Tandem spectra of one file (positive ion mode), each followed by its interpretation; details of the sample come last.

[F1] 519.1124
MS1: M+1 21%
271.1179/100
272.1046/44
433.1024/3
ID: Best ion formula, uncertain: C24H23O13+. This scan alone may not settle the call. It comes off at 50.5 min. Energy setting: 35.

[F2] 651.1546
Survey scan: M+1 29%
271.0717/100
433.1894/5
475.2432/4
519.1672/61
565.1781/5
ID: Ion formula C29H31O17+; adduct and structure open. This scan alone may not settle the call. Some main peaks are unassigned, so the spectrum may be mixed. It comes off at 50.5 min. Energy setting: 35.

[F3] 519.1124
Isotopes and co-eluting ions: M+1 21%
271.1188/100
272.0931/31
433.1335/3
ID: Best ion formula, uncertain: C24H23O13+. This scan alone may not settle the call. It comes off at 50.5 min. Energy setting: 35.

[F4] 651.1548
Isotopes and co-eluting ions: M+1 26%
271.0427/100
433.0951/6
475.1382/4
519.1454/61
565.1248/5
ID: Ion formula C29H31O17+; adduct and structure open. This scan alone may not settle the call. It comes off at 50.5 min. Energy setting: 35.

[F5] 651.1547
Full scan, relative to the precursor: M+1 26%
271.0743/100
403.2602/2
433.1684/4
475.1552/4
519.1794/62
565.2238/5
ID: Ion formula C29H31O17+; adduct and structure open. This scan alone may not settle the call. It comes off at 50.6 min. Energy setting: 35.
Annotated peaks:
  271.0743 = C19H11O2+

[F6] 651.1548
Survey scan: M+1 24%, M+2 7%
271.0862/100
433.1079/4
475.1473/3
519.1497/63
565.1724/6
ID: Ion formula C29H31O17+; adduct and structure open. This scan alone may not settle the call. Some main peaks are unassigned, so the spectrum may be mixed. It comes off at 50.6 min. Energy setting: 35.

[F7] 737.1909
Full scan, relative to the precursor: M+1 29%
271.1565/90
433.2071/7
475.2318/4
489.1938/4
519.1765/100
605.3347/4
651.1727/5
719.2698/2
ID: Formula candidates: C27H38N4O18P+ 0.12. It comes off at 50.6 min. Energy setting: 35.

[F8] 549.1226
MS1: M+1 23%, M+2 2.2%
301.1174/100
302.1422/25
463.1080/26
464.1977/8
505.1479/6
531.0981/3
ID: No annotation. It comes off at 50.6 min. Energy setting: 35.

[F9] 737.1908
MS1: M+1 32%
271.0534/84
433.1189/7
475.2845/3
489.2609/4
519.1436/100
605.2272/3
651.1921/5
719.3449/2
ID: Formula candidates: C25H43N2O19P2+ 0.10. It comes off at 50.6 min. Energy setting: 35.

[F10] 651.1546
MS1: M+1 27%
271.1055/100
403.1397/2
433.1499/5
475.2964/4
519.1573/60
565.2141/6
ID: Formula candidates: C23H32N4O16P+ 0.27. It comes off at 50.7 min. Energy setting: 35.

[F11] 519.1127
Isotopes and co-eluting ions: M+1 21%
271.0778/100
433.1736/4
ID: Best ion formula, uncertain: C24H23O13+. This scan alone may not settle the call. It comes off at 50.7 min. Energy setting: 35.

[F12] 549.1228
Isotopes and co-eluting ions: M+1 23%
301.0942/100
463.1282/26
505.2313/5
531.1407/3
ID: Best ion formula, uncertain: C25H25O14+. This scan alone may not settle the call. It comes off at 50.7 min. Energy setting: 35.

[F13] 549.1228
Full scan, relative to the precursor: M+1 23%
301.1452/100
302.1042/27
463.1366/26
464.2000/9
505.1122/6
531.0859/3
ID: Best ion formula, uncertain: C25H25O14+. This scan alone may not settle the call. It comes off at 50.7 min. Energy setting: 35.

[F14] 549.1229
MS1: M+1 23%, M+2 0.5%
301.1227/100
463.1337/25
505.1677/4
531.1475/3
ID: Best ion formula, uncertain: C25H25O14+. This scan alone may not settle the call. It comes off at 50.8 min. Energy setting: 35.
Annotated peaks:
  301.1227 = C21H17O2+
Chance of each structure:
  Peonidin 3-(6''-malonyl-glucoside), COc1cc(-c2[o+]c3cc(O)cc(O)c3cc2OC2OC(COC(=O)CC(=O)O)C(O)C(O)C2O)ccc1O as [M]+, p=8%
  COc1c(OC2OC(COC(=O)CC(=O)O)C(O)C(O)C2O)cc2oc(-c3ccc(O)cc3)cc(=O)c2c1O as [M+H]+, p=4%
  Luteolin 4'-methyl ether 7-(6''-malonylglucoside), COc1ccc(-c2cc(=O)c3c(O)cc(OC4OC(COC(=O)CC(=O)O)C(O)C(O)C4O)cc3o2)cc1O as [M+H]+, p=4%
  Chrysoeriol 7-O-(6''-malonyl-glucoside), COc1cc(-c2cc(=O)c3c(O)cc(OC4OC(COC(=O)CC(=O)O)C(O)C(O)C4O)cc3o2)ccc1O as [M+H]+, p=4%
  something else, p=80%

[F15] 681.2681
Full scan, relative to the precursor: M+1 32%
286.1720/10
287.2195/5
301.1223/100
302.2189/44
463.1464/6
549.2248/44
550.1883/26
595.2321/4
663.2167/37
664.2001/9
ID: Losses from the precursor: C5H8O4 to 549.2248. It comes off at 50.8 min. Energy setting: 35.

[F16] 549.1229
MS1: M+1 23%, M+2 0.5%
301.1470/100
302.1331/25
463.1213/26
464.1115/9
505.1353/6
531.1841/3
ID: Best ion formula, uncertain: C25H25O14+. This scan alone may not settle the call. It comes off at 50.8 min. Energy setting: 35.

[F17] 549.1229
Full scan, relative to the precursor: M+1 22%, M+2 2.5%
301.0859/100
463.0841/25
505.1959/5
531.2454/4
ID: Best ion formula, uncertain: C25H25O14+. This scan alone may not settle the call. It comes off at 50.8 min. Energy setting: 35.
Annotated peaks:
  301.0859 = C20H13O3+
Chance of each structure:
  Peonidin 3-(6''-malonyl-glucoside), COc1cc(-c2[o+]c3cc(O)cc(O)c3cc2OC2OC(COC(=O)CC(=O)O)C(O)C(O)C2O)ccc1O as [M]+, p=8%
  COc1c(OC2OC(COC(=O)CC(=O)O)C(O)C(O)C2O)cc2oc(-c3ccc(O)cc3)cc(=O)c2c1O as [M+H]+, p=4%
  Luteolin 4'-methyl ether 7-(6''-malonylglucoside), COc1ccc(-c2cc(=O)c3c(O)cc(OC4OC(COC(=O)CC(=O)O)C(O)C(O)C4O)cc3o2)cc1O as [M+H]+, p=4%
  Chrysoeriol 7-O-(6''-malonyl-glucoside), COc1cc(-c2cc(=O)c3c(O)cc(OC4OC(COC(=O)CC(=O)O)C(O)C(O)C4O)cc3o2)ccc1O as [M+H]+, p=4%
  something else, p=80%

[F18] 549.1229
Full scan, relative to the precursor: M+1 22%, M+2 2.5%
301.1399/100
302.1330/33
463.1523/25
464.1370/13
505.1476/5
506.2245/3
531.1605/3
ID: Best ion formula, uncertain: C25H25O14+. This scan alone may not settle the call. Some main peaks are unassigned, so the spectrum may be mixed. It comes off at 50.8 min. Energy setting: 35.

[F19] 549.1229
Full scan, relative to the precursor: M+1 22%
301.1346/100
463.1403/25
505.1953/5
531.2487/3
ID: Best ion formula, uncertain: C25H25O14+. This scan alone may not settle the call. Some main peaks are unassigned, so the spectrum may be mixed. It comes off at 50.8 min. Energy setting: 35.

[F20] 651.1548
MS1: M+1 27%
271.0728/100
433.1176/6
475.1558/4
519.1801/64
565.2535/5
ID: Formula candidates: C37H26F3N2O4S+ 0.27; C23H32N4O16P+ 0.14. It comes off at 50.8 min. Energy setting: 35.

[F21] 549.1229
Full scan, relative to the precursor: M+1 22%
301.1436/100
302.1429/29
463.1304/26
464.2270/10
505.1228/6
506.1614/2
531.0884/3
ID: Best ion formula, uncertain: C25H25O14+. This scan alone may not settle the call. It comes off at 50.8 min. Energy setting: 35.
Annotated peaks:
  301.1436 = C18H21O4+
Chance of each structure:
  Peonidin 3-(6''-malonyl-glucoside), COc1cc(-c2[o+]c3cc(O)cc(O)c3cc2OC2OC(COC(=O)CC(=O)O)C(O)C(O)C2O)ccc1O as [M]+, p=8%
  COc1c(OC2OC(COC(=O)CC(=O)O)C(O)C(O)C2O)cc2oc(-c3ccc(O)cc3)cc(=O)c2c1O as [M+H]+, p=4%
  Luteolin 4'-methyl ether 7-(6''-malonylglucoside), COc1ccc(-c2cc(=O)c3c(O)cc(OC4OC(COC(=O)CC(=O)O)C(O)C(O)C4O)cc3o2)cc1O as [M+H]+, p=4%
  Chrysoeriol 7-O-(6''-malonyl-glucoside), COc1cc(-c2cc(=O)c3c(O)cc(OC4OC(COC(=O)CC(=O)O)C(O)C(O)C4O)cc3o2)ccc1O as [M+H]+, p=4%
  something else, p=80%

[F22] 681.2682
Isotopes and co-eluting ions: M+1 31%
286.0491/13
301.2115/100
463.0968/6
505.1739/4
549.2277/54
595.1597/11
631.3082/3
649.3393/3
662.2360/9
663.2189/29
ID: Losses from the precursor: C5H8O4 to 549.2277. It comes off at 50.8 min. Energy setting: 35.

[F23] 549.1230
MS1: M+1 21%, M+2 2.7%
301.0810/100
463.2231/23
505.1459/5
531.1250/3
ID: Best ion formula, uncertain: C25H25O14+. This scan alone may not settle the call. Some main peaks are unassigned, so the spectrum may be mixed. It comes off at 50.8 min. Energy setting: 35.

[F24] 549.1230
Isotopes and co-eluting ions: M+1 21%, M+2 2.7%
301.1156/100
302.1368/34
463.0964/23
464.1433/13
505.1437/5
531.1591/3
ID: Best ion formula, uncertain: C25H25O14+. This scan alone may not settle the call. It comes off at 50.8 min. Energy setting: 35.

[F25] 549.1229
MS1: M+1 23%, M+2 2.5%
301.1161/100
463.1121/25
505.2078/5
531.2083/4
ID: Best ion formula, uncertain: C25H25O14+. This scan alone may not settle the call. Some main peaks are unassigned, so the spectrum may be mixed. It comes off at 50.9 min. Energy setting: 35.

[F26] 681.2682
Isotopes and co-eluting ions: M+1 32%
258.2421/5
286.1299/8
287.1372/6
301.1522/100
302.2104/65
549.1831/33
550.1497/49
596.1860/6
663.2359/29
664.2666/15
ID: Formula candidates: C36H40F3N4O4S+ 0.10. It comes off at 50.9 min. Energy setting: 35.

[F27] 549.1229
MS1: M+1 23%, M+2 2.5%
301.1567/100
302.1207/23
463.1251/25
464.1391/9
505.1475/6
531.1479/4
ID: Best ion formula, uncertain: C25H25O14+. This scan alone may not settle the call. It comes off at 50.9 min. Energy setting: 35.

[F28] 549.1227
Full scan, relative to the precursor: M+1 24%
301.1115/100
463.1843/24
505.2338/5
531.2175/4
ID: Best ion formula, uncertain: C25H25O14+. This scan alone may not settle the call. It comes off at 50.9 min. Energy setting: 35.

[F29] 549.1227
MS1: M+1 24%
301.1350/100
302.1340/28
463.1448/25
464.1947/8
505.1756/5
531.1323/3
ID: Best ion formula, uncertain: C25H25O14+. This scan alone may not settle the call. Some main peaks are unassigned, so the spectrum may be mixed. It comes off at 50.9 min. Energy setting: 35.

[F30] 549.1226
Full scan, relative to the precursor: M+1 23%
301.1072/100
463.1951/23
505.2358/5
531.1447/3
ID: Best ion formula, uncertain: C25H25O14+. This scan alone may not settle the call. It comes off at 50.9 min. Energy setting: 35.
Annotated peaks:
  301.1072 = C17H17O5+
Chance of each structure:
  Peonidin 3-(6''-malonyl-glucoside), COc1cc(-c2[o+]c3cc(O)cc(O)c3cc2OC2OC(COC(=O)CC(=O)O)C(O)C(O)C2O)ccc1O as [M]+, p=8%
  COc1c(OC2OC(COC(=O)CC(=O)O)C(O)C(O)C2O)cc2oc(-c3ccc(O)cc3)cc(=O)c2c1O as [M+H]+, p=4%
  Luteolin 4'-methyl ether 7-(6''-malonylglucoside), COc1ccc(-c2cc(=O)c3c(O)cc(OC4OC(COC(=O)CC(=O)O)C(O)C(O)C4O)cc3o2)cc1O as [M+H]+, p=4%
  Chrysoeriol 7-O-(6''-malonyl-glucoside), COc1cc(-c2cc(=O)c3c(O)cc(OC4OC(COC(=O)CC(=O)O)C(O)C(O)C4O)cc3o2)ccc1O as [M+H]+, p=4%
  something else, p=80%

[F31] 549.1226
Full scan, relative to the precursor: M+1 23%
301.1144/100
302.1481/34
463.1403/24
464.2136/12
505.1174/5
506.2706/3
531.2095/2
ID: Best ion formula, uncertain: C25H25O14+. This scan alone may not settle the call. It comes off at 50.9 min. Energy setting: 35.

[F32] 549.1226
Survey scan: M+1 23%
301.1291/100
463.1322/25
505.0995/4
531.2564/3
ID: Best ion formula, uncertain: C25H25O14+. This scan alone may not settle the call. It comes off at 50.9 min. Energy setting: 35.

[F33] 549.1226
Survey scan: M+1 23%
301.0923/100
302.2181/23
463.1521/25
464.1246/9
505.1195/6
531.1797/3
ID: Best ion formula, uncertain: C25H25O14+. This scan alone may not settle the call. It comes off at 50.9 min. Energy setting: 35.
Annotated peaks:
  301.0923 = C13H17O8+
Chance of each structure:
  Peonidin 3-(6''-malonyl-glucoside), COc1cc(-c2[o+]c3cc(O)cc(O)c3cc2OC2OC(COC(=O)CC(=O)O)C(O)C(O)C2O)ccc1O as [M]+, p=8%
  COc1c(OC2OC(COC(=O)CC(=O)O)C(O)C(O)C2O)cc2oc(-c3ccc(O)cc3)cc(=O)c2c1O as [M+H]+, p=4%
  Luteolin 4'-methyl ether 7-(6''-malonylglucoside), COc1ccc(-c2cc(=O)c3c(O)cc(OC4OC(COC(=O)CC(=O)O)C(O)C(O)C4O)cc3o2)cc1O as [M+H]+, p=4%
  Chrysoeriol 7-O-(6''-malonyl-glucoside), COc1cc(-c2cc(=O)c3c(O)cc(OC4OC(COC(=O)CC(=O)O)C(O)C(O)C4O)cc3o2)ccc1O as [M+H]+, p=4%
  something else, p=80%

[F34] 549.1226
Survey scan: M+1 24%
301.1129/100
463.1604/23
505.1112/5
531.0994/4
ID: Best ion formula, uncertain: C25H25O14+. This scan alone may not settle the call. It comes off at 51.0 min. Energy setting: 35.

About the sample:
Listed for the study as a whole: Petroselinum crispum, blank sample
Mass spectrometer: LTQ-FT (Thermo Fisher Scientific)
Sample: organism: Petroselinum crispum; tissue: shoot; cultivar: Paramount
Study: LC-MS analysis of parsley
Repository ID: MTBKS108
